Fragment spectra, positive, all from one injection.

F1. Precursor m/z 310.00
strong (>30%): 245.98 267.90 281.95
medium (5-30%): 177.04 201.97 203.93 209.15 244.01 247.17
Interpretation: Reads as inorganic or metal-containing ion. This scan alone may not settle the call. Observed at 171 s. Energy setting: 35.

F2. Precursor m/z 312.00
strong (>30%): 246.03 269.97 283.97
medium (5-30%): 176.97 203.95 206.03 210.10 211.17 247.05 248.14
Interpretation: Reads as inorganic or metal-containing ion. This scan alone may not settle the call. Observed at 171 s. Energy setting: 35.

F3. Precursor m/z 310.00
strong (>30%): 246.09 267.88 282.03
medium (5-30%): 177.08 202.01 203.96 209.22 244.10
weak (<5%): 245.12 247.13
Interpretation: Reads as inorganic or metal-containing ion. This scan alone may not settle the call. Observed at 172 s. Energy setting: 35.

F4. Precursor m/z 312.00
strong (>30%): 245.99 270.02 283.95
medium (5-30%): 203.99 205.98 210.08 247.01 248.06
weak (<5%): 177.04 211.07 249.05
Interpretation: Reads as inorganic or metal-containing ion. This scan alone may not settle the call. Observed at 173 s. Energy setting: 35.

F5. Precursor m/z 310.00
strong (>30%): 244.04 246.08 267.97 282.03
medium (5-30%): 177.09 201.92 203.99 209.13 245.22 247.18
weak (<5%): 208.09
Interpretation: Reads as inorganic or metal-containing ion. This scan alone may not settle the call. Observed at 174 s. Energy setting: 35.

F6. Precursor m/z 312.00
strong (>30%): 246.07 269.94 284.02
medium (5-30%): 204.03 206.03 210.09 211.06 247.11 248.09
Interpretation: Reads as inorganic or metal-containing ion. This scan alone may not settle the call. Observed at 175 s. Energy setting: 35.

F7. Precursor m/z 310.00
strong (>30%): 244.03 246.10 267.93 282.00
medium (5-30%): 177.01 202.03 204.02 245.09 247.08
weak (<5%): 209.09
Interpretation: Reads as inorganic or metal-containing ion. This scan alone may not settle the call. Observed at 176 s. Energy setting: 35.

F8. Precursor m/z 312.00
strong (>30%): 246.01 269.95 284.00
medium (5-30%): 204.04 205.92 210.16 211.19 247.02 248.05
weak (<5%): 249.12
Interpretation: Reads as inorganic or metal-containing ion. This scan alone may not settle the call. Observed at 176 s. Energy setting: 35.

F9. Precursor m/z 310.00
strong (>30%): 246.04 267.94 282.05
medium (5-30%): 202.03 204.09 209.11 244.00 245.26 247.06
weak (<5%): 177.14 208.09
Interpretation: Reads as inorganic or metal-containing ion. This scan alone may not settle the call. Observed at 177 s. Energy setting: 35.

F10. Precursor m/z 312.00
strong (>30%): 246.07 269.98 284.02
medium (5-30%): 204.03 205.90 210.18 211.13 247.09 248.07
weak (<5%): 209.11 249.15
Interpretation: Reads as inorganic or metal-containing ion. This scan alone may not settle the call. Observed at 177 s. Energy setting: 35.

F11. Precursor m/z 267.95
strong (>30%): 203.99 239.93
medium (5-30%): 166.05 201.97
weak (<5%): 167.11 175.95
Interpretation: Reads as inorganic or metal-containing ion. Observed at 178 s. Energy setting: 35.

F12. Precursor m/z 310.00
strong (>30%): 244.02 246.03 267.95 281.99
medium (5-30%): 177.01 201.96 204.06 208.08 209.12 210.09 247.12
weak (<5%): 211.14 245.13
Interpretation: Reads as inorganic or metal-containing ion. This scan alone may not settle the call. Observed at 179 s. Energy setting: 35.

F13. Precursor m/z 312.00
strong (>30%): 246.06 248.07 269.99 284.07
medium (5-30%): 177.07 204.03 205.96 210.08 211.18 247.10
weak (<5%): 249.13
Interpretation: Reads as inorganic or metal-containing ion. This scan alone may not settle the call. Observed at 179 s. Energy setting: 35.

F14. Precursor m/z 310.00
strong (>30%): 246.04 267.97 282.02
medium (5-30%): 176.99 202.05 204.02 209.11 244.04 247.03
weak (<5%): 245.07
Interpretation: Reads as inorganic or metal-containing ion. This scan alone may not settle the call. Observed at 180 s. Energy setting: 35.

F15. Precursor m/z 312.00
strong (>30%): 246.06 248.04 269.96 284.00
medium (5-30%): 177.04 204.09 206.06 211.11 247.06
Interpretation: Reads as inorganic or metal-containing ion. This scan alone may not settle the call. Observed at 181 s. Energy setting: 35.

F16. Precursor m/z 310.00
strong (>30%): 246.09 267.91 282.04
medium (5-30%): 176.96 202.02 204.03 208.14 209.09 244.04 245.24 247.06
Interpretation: Reads as inorganic or metal-containing ion. This scan alone may not settle the call. Observed at 182 s. Energy setting: 35.

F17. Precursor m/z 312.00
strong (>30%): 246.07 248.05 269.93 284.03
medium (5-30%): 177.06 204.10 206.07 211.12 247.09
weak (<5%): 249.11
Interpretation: Reads as inorganic or metal-containing ion. This scan alone may not settle the call. Observed at 182 s. Energy setting: 35.

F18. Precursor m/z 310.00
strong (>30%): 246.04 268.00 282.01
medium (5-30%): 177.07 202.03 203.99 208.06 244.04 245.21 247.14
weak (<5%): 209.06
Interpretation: Reads as inorganic or metal-containing ion. This scan alone may not settle the call. Observed at 183 s. Energy setting: 35.

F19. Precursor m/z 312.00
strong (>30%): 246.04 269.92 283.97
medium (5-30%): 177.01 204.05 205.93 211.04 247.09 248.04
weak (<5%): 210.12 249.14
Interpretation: Reads as inorganic or metal-containing ion. This scan alone may not settle the call. Observed at 184 s. Energy setting: 35.

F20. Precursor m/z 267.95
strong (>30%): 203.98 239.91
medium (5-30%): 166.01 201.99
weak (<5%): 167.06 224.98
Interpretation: Reads as inorganic or metal-containing ion. This scan alone may not settle the call. Observed at 184 s. Energy setting: 35.

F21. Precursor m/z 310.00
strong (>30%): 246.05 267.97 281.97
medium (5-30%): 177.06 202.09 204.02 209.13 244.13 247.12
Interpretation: Reads as inorganic or metal-containing ion. This scan alone may not settle the call. Observed at 185 s. Energy setting: 35.

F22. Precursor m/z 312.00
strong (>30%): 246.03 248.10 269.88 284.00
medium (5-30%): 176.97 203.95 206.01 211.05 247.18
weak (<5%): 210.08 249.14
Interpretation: Reads as inorganic or metal-containing ion. This scan alone may not settle the call. Observed at 185 s. Energy setting: 35.

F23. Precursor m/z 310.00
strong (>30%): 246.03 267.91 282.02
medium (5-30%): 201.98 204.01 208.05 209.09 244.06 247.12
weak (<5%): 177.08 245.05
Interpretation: Reads as inorganic or metal-containing ion. This scan alone may not settle the call. Observed at 187 s. Energy setting: 35.

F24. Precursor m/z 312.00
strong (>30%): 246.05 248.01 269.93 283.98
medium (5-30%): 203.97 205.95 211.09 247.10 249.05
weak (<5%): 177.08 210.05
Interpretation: Reads as inorganic or metal-containing ion. This scan alone may not settle the call. Observed at 187 s. Energy setting: 35.

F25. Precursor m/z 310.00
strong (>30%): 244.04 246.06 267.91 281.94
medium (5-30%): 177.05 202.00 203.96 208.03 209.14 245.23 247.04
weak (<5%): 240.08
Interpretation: Reads as inorganic or metal-containing ion. This scan alone may not settle the call. Observed at 188 s. Energy setting: 35.

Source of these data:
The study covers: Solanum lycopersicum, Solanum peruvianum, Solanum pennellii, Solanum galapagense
Mass spectrometer: LTQ-FT (Thermo Fisher Scientific)
Sample: organism: Solanum habrochaites; tissue: fruit; cultivar: LA1777
Project: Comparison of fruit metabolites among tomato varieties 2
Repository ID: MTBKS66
